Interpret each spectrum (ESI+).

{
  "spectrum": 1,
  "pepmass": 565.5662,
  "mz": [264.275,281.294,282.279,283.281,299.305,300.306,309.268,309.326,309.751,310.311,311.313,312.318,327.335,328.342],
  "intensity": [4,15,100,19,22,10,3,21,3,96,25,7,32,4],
  "ann": ["","C18H37N2+","C18H36NO+","","C18H39N2O+","","","C20H41N2+","","C20H40NO+","","","C20H43N2O+",""]
}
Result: Likely N-[2-(hexadecanoylamino)ethyl]octadecanamide, CCCCCCCCCCCCCCCCCC(=O)NCCNC(=O)CCCCCCCCCCCCCCC or a close isomer (C36H72N2O2, [M+H]+). Elutes at 10.3 min.
Ranked candidates for C36H72N2O2 [M+H]+: N-[2-(hexadecanoylamino)ethyl]octadecanamide, CCCCCCCCCCCCCCCCCC(=O)NCCNC(=O)CCCCCCCCCCCCCCC, p=72%; none of these, p=28%

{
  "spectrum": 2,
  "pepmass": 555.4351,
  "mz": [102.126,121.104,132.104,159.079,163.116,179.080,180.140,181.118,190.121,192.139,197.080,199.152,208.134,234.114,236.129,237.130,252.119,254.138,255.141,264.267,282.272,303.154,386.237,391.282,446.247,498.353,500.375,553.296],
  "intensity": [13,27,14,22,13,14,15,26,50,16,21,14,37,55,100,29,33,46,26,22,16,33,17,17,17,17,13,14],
  "ann": ["C6H16N+","","","C11H11O+","","C9H11N2O2+","C11H18NO+","C6H17N2O4+","C12H16NO+","C12H18NO+","C10H13O4+","","C12H18NO2+","C13H16NO3+","C13H18NO3+","","","C13H20NO4+","","C18H34N+","","C13H23N2O6+","","C19H39N2O6+","","","",""]
}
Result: Ion formula probably C31H59N2O6+. This ion alone may not settle the call. Elutes at 9.7 min.

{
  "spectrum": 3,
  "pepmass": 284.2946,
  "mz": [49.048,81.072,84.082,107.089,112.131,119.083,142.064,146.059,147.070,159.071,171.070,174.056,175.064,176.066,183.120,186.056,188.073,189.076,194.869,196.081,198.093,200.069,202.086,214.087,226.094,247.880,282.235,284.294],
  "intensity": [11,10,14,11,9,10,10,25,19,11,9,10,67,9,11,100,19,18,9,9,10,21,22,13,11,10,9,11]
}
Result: Ion formula probably C18H38NO+. Much of the strong signal is not assigned to this ion. Elutes at 10.0 min.

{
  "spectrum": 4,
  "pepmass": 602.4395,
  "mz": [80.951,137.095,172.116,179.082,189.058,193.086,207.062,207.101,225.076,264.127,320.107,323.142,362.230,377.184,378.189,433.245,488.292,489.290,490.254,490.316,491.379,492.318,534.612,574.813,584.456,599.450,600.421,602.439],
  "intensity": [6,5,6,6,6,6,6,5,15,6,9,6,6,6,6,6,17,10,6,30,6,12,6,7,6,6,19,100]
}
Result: Ion formula probably C34H61NNaO6+. A better scan would help confirm this. Elutes at 10.3 min.

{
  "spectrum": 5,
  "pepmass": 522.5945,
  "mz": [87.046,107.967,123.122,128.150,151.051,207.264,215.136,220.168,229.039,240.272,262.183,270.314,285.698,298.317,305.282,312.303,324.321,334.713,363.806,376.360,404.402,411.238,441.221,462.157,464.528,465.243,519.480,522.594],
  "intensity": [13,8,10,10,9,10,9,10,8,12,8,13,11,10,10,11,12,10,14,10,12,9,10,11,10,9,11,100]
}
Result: Ion formula probably C36H76N+. A better scan would help confirm this. Much of the strong signal is not assigned to this ion. Elutes at 10.6 min.

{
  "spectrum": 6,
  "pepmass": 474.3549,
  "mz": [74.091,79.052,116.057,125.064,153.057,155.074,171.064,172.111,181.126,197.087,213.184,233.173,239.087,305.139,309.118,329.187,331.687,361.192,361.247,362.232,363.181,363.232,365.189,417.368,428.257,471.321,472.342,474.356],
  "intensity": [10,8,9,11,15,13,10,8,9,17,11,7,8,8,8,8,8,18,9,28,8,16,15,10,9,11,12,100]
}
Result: Ion formula probably C29H48NO4+. A better scan would help confirm this. Elutes at 9.7 min.

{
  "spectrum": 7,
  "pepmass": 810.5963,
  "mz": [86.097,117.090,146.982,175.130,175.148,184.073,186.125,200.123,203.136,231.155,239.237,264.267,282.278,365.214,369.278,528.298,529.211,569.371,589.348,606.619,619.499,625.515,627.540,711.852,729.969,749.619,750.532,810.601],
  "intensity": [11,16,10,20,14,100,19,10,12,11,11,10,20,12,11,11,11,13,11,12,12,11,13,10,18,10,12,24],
  "ann": ["C5H12N+","C6H13O2+","","","C13H19+","C5H15NO4P+","","","","","C16H31O+","C18H34N+","C18H36NO+","","","","","","","C40H80NO2+","","","C41H71O4+","","","","","precursor"]
}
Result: Tentatively the lipid PC 38:4 (C46H84NO8P, [M+H]+). Elutes at 10.1 min.

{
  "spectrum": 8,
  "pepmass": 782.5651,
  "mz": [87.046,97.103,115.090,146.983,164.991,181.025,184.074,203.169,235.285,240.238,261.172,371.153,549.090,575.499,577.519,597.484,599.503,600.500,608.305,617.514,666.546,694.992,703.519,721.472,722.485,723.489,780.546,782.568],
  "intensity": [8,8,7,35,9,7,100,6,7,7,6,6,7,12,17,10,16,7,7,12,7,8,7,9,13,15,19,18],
  "ann": ["","","","","","","","","","","","","","","","","","C36H67NNaO4+","","","","","","","","C39H73NaO8P+ (loss of C3H9N)","","precursor"]
}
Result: Ion formula probably C42H82NNaO8P+. Elutes at 10.6 min.

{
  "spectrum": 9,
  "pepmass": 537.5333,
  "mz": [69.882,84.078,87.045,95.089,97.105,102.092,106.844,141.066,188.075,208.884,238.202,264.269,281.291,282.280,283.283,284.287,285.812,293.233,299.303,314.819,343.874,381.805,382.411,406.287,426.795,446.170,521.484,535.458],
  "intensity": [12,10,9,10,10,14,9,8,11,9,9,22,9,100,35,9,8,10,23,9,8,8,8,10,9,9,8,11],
  "ann": ["","","","","","C5H12NO+","","","","","","C18H34N+","","C18H36NO+","","","","","","","","","","","","","",""]
}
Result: Ion formula probably C34H69N2O2+. Elutes at 10.2 min.
Ranked candidates for C34H68N2O2 [M+H]+: N-[2-(hexadecanoylamino)ethyl]hexadecanamide, CCCCCCCCCCCCCCCC(=O)NCCNC(=O)CCCCCCCCCCCCCCC, p=20%; 2-hexyl-N-[2-(2-hexyldecanoylamino)ethyl]decanamide, CCCCCCCCC(CCCCCC)C(=O)NCCNC(=O)C(CCCCCC)CCCCCCCC, p=4%; none of these, p=76%

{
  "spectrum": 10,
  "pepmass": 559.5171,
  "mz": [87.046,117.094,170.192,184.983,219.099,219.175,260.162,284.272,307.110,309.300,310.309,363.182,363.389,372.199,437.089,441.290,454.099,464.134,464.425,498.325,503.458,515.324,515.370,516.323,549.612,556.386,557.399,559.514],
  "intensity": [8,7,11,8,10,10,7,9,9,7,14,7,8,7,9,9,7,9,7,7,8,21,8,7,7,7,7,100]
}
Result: Ion formula probably C34H68N2NaO2+. This ion alone may not settle the call. Elutes at 10.4 min.

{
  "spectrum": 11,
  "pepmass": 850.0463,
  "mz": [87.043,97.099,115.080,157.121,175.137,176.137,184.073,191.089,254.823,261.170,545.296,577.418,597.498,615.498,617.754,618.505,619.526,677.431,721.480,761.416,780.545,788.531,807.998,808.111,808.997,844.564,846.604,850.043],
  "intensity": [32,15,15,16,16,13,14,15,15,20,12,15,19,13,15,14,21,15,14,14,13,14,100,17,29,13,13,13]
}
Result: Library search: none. No confident formula. Neutral losses: C3H6 to 807.998. By mass alone: 87.043 C4H7O2+. Elutes at 10.6 min.

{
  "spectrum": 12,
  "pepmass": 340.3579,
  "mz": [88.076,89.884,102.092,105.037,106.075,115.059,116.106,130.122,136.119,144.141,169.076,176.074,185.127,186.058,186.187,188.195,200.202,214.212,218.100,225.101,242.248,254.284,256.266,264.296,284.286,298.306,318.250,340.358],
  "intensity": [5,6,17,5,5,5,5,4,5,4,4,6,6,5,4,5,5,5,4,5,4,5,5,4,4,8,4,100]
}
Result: Ion formula probably C22H46NO+. Elutes at 10.7 min.

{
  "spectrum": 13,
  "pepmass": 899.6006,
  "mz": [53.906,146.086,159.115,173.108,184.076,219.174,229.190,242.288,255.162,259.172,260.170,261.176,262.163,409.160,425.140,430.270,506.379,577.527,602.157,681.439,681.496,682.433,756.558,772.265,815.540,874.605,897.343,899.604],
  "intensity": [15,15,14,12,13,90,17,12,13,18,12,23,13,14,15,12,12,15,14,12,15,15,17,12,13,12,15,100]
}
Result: Ion formula probably C56H83O9+. This ion alone may not settle the call. Elutes at 10.1 min.

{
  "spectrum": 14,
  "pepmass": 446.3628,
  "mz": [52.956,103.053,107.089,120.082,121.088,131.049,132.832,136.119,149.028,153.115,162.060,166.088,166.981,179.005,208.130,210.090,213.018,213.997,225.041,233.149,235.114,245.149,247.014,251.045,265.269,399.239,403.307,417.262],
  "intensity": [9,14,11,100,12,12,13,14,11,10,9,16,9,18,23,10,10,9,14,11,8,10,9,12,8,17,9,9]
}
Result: Likely formula C28H47NO3 ([M+H]+, ion C28H48NO3+). Elutes at 9.8 min.

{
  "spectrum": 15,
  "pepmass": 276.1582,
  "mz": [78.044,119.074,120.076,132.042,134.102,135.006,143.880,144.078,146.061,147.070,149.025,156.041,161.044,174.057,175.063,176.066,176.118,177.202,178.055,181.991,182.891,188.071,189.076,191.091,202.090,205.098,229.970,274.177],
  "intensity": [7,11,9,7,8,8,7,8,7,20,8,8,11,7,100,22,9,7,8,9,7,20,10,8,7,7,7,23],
  "ann": ["","","","","","","","","C9H8NO+","","","","","","","","","","","","","C11H10NO2+ (loss of C5H12O)","","","","","",""]
}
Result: Likely formula C16H21NO3 ([M+H]+, ion C16H22NO3+). Elutes at 10.1 min.
Ranked candidates for C16H21NO3 [M+H]+: 3-hydroxy-2-(7-hydroxyheptyl)-1H-quinolin-4-one, OCCCCCCCc1nc2ccccc2c(O)c1O (in silico), p=11%; CCCC(O)CCCc1nc2ccccc2c(O)c1O (in silico), p=3%; none of these, p=86%

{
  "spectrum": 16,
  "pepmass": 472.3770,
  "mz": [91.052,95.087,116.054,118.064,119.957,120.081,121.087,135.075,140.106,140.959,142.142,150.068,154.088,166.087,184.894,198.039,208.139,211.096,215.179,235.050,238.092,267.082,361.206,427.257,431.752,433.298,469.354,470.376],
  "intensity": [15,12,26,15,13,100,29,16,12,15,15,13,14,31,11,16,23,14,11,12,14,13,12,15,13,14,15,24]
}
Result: Ion formula probably C30H50NO3+. A better scan would help confirm this. Elutes at 9.9 min.

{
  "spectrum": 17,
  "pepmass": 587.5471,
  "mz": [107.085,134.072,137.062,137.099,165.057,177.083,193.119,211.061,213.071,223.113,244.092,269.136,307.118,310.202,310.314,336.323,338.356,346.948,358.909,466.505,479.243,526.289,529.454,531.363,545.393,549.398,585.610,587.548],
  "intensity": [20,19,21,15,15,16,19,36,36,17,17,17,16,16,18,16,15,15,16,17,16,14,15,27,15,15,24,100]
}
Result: Composition C36H72N2NaO2+; not identified further. This ion alone may not settle the call. Elutes at 10.2 min.

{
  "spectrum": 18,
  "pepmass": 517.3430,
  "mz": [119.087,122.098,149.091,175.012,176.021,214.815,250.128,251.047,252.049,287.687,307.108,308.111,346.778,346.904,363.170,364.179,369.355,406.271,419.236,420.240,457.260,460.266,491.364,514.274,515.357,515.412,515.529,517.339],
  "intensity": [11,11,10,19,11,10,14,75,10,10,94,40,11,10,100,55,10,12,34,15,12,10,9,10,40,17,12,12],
  "ann": ["","","","","","","","C12H12O4P+","","","C16H20O4P+","","","","C20H28O4P+","","","","C24H36O4P+ (loss of C7H14)","","","","","","","","","precursor"]
}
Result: Likely formula C31H49O4P ([M+H]+, ion C31H50O4P+). Likely class: Organic phosphoric acids and derivatives. A better scan would help confirm this. Elutes at 10.4 min.
Ranked candidates for C31H49O4P [M+H]+: CC(C)OP(=O)(Oc1ccc(C(C)(C)C)cc1C(C)(C)C)Oc1ccc(C(C)(C)C)cc1C(C)(C)C (in silico), p=13%; CCCOP(=O)(Oc1ccc(C(C)(C)C)cc1C(C)(C)C)Oc1ccc(C(C)(C)C)cc1C(C)(C)C (in silico), p=6%; none of these, p=81%

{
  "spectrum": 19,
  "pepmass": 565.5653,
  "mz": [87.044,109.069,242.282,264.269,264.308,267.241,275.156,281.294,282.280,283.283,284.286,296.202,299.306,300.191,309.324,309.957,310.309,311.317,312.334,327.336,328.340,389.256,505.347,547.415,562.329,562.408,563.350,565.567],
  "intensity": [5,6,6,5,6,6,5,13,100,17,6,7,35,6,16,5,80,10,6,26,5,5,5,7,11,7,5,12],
  "ann": ["C4H7O2+","","","C18H34N+","","C16H31N2O+","","C18H37N2+","C18H36NO+","","","","C18H39N2O+","","","","C20H40NO+","","","C20H43N2O+","","","","","","","","precursor"]
}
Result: [M+H]+ of C36H72N2O2; a weak lead is N-[2-(hexadecanoylamino)ethyl]octadecanamide, CCCCCCCCCCCCCCCCCC(=O)NCCNC(=O)CCCCCCCCCCCCCCC or something close to it. Elutes at 10.8 min.
Ranked candidates for C36H72N2O2 [M+H]+: N-[2-(hexadecanoylamino)ethyl]octadecanamide, CCCCCCCCCCCCCCCCCC(=O)NCCNC(=O)CCCCCCCCCCCCCCC, p=70%; none of these, p=30%

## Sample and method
Study organism: Homo sapiens
Instrument: maXis
Preparation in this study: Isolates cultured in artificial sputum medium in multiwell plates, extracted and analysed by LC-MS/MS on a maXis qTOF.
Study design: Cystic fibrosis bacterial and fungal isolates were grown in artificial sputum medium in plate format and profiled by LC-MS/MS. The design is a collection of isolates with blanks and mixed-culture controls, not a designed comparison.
Medium: artificial sputum medium
Material: culture
Study: CF Strains ASM Media
Repository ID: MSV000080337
